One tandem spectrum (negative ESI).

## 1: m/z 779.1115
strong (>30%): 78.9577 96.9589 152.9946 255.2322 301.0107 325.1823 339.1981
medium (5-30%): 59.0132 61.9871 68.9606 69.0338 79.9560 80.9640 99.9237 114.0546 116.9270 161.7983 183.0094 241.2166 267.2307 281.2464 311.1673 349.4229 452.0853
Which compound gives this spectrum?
No formula scored well. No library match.

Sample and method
Study organism: Rattus norvegicus
MS platform: Thermo Q Exactive HF-X Orbitrap
Method: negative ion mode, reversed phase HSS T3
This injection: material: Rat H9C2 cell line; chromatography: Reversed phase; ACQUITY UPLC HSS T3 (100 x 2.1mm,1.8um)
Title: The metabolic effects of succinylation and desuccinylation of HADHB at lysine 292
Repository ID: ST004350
